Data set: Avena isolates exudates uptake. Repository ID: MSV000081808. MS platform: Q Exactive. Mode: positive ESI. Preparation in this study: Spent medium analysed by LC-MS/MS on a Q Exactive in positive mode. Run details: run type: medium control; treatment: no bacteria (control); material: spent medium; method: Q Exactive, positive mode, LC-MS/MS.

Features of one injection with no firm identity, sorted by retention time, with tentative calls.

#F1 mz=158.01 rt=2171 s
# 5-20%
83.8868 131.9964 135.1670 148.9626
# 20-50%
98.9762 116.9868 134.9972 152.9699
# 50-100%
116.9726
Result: Likely inorganic or metal-containing ion. Confidence 0.80.

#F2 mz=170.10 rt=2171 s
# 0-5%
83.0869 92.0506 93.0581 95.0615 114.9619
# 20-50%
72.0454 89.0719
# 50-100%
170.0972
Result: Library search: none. No confident formula.

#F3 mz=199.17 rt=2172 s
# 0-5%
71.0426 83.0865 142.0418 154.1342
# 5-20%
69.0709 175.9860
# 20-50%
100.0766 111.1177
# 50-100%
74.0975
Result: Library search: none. No confident formula. Small ions: 111.1177 C8H15+, 69.0709 C5H9+.

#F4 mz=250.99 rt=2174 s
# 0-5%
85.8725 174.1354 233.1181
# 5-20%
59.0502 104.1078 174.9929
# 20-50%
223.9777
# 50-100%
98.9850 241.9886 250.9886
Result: Likely inorganic or metal-containing ion. Confidence 0.80.

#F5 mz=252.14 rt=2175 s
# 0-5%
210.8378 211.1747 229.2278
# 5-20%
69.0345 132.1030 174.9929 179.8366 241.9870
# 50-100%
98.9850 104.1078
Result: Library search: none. No confident formula. Small ions: 132.1030 C6H14NO2+, 104.1078 C5H14NO+, 69.0345 C4H5O+. Commonly read as 104.1078 (choline), though other structures fit.

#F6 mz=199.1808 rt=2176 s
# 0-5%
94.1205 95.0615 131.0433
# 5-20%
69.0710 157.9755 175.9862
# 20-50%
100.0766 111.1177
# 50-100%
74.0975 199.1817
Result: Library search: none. No confident formula. Small ions: 111.1177 C8H15+, 100.0766 C5H10NO+, 74.0975 C4H12N+, 69.0710 C5H9+.

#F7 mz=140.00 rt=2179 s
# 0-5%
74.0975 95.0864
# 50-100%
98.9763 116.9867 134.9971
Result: Likely inorganic or metal-containing ion. Confidence 0.80.

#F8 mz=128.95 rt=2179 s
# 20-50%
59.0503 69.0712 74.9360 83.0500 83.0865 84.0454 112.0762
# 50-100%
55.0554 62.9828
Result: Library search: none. No confident formula.

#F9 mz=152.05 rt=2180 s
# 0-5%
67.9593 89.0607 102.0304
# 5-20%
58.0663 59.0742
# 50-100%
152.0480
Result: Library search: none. No confident formula. Small ions: 89.0607 C4H9O2+, 58.0663 C3H8N+.

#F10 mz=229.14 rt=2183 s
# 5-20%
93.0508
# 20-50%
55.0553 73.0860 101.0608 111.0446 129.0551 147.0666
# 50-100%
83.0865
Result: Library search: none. No confident formula. Small ions: 55.0553 C4H7+.

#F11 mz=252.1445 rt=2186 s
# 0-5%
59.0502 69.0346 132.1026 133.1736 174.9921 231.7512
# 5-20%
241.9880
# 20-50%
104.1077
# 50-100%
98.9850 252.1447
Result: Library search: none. No confident formula. Small ions: 132.1026 C6H14NO2+, 104.1077 C5H14NO+, 69.0346 C4H5O+, 59.0502 C3H7O+. Commonly read as 104.1077 (choline), though other structures fit.

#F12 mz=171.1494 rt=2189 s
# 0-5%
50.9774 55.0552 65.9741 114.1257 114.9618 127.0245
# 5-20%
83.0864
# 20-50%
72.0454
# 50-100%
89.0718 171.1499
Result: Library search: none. No confident formula. Small ions: 89.0718 C3H9N2O+, 83.0864 C6H11+, 72.0454 C3H6NO+.

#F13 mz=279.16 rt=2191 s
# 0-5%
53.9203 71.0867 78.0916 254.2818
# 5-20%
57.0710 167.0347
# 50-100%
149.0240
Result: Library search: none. No confident formula.

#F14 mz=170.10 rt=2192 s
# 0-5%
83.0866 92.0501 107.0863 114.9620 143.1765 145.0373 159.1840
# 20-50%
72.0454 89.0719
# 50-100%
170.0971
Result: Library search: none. No confident formula. Small ions: 83.0866 C6H11+.

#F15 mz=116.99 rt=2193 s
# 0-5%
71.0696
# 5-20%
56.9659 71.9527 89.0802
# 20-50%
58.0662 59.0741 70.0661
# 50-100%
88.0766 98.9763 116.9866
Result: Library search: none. No confident formula.

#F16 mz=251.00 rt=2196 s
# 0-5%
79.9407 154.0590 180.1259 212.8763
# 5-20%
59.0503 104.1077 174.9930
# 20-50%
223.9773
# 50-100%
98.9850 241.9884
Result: Likely inorganic or metal-containing ion. Confidence 0.80.

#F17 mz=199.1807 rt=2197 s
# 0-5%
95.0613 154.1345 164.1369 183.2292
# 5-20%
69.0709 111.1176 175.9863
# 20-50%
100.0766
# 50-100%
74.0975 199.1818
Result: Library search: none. No confident formula. Small ions: 111.1176 C8H15+, 100.0766 C5H10NO+, 74.0975 C4H12N+, 69.0709 C5H9+.

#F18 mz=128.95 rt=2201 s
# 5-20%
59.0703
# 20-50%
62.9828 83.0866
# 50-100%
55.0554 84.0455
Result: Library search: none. No confident formula.

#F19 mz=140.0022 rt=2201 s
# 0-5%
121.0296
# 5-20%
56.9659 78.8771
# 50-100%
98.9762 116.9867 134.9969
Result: Likely inorganic or metal-containing ion. Confidence 0.80.

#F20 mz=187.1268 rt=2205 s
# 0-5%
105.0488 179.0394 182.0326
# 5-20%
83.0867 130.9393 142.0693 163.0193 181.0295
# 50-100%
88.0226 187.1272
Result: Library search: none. No confident formula. Small ions: 83.0867 C6H11+.

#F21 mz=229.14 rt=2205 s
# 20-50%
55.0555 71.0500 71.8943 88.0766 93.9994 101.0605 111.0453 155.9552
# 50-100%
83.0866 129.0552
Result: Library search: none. No confident formula.

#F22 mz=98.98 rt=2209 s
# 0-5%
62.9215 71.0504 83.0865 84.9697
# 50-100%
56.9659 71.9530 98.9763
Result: Likely inorganic or metal-containing ion. Confidence 0.80.

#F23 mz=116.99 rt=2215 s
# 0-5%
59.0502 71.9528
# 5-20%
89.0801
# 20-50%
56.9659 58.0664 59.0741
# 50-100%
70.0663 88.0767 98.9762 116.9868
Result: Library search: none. No confident formula.

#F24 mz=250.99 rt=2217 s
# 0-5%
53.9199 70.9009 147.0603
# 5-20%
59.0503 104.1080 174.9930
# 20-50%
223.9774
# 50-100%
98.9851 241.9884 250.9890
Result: Likely inorganic or metal-containing ion. Confidence 0.80.

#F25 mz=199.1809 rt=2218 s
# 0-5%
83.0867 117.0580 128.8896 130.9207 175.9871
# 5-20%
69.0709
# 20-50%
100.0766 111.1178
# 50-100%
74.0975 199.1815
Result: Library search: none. No confident formula. Small ions: 111.1178 C8H15+, 100.0766 C5H10NO+, 74.0975 C4H12N+, 69.0709 C5H9+.

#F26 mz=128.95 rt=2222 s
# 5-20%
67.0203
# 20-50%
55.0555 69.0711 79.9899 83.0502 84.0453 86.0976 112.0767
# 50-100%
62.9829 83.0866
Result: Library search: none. No confident formula.

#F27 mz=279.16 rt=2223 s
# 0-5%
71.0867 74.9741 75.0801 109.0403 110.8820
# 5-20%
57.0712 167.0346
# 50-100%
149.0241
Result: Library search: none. No confident formula.

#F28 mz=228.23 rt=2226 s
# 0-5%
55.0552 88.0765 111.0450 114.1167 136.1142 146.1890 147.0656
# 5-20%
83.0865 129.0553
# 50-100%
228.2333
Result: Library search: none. No confident formula.

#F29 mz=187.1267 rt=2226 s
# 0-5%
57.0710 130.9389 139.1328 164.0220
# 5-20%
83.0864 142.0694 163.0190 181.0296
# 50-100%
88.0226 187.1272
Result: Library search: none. No confident formula. Small ions: 83.0864 C6H11+.

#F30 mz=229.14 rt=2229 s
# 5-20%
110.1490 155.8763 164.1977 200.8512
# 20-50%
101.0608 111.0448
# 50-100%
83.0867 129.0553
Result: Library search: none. No confident formula. Small ions: 83.0867 C6H11+.
